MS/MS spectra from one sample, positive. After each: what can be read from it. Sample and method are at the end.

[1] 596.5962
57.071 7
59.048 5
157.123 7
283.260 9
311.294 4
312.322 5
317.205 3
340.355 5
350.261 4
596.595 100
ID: Composition C38H78NO3+; not identified further. A better scan would help confirm this. RT 1011 s.

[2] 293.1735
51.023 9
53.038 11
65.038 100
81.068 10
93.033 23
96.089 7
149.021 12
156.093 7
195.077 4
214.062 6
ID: C17H25O4+; most likely C17H24O4 as [M+H]+. No structure assigned. A better scan would help confirm this. RT 1008 s.
Possible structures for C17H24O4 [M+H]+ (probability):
  11% monoisononyl phthalate, CC(C)CCCCCCOC(=O)c1ccccc1C(=O)O
  7% 2-nonoxycarbonylbenzoic acid, CCCCCCCCCOC(=O)c1ccccc1C(=O)O
  82% other
Annotated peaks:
  m/z 93.033 C6H5O+
  m/z 65.038 C5H5+
  m/z 53.038 C4H5+
  m/z 51.023 C4H3+

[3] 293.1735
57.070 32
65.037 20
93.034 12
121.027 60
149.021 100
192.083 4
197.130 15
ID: Composition C17H25O4+; not identified further. A better scan would help confirm this. Some main peaks are unassigned, so the spectrum may be mixed. RT 1009 s.

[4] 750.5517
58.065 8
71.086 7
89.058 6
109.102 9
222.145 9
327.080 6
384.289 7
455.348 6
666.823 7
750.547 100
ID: Fragments with one fitting formula: 109.102 C8H13+, 71.086 C5H11+, 58.065 C3H8N+. RT 1009 s.

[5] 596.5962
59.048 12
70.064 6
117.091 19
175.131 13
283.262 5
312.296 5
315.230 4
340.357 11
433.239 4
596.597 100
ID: Best ion formula, uncertain: C38H78NO3+. RT 1010 s.
Annotated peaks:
  m/z 596.597 C38H78NO3+ precursor
  m/z 340.357 C22H46NO+
  m/z 283.262 C18H35O2+
  m/z 117.091 C6H13O2+
  m/z 70.064 C4H8N+
  m/z 59.048 C3H7O+

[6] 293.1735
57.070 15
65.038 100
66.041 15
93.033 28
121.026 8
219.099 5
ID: C17H25O4+; most likely C17H24O4 as [M+H]+. No structure assigned. RT 1011 s.
Possible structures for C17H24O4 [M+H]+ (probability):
  14% monoisononyl phthalate, CC(C)CCCCCCOC(=O)c1ccccc1C(=O)O
  7% 1-O-butyl 2-O-pentyl benzene-1,2-dicarboxylate, CCCCCOC(=O)c1ccccc1C(=O)OCCCC
  4% 2-nonoxycarbonylbenzoic acid, CCCCCCCCCOC(=O)c1ccccc1C(=O)O
  75% other
Annotated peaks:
  m/z 93.033 C6H5O+
  m/z 65.038 C5H5+
  m/z 57.070 C4H9+

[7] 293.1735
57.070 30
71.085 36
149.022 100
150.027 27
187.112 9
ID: Composition C17H25O4+; not identified further. A better scan would help confirm this. RT 1009 s.

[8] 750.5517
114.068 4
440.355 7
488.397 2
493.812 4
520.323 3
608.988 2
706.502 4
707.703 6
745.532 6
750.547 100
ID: Best ion formula, uncertain: C41H77NNaO9+. A better scan would help confirm this. RT 1011 s.

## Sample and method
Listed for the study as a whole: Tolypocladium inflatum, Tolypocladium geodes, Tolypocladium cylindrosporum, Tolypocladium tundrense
Mass spectrometer: 6545 Q-TOF LC/MS
Preparation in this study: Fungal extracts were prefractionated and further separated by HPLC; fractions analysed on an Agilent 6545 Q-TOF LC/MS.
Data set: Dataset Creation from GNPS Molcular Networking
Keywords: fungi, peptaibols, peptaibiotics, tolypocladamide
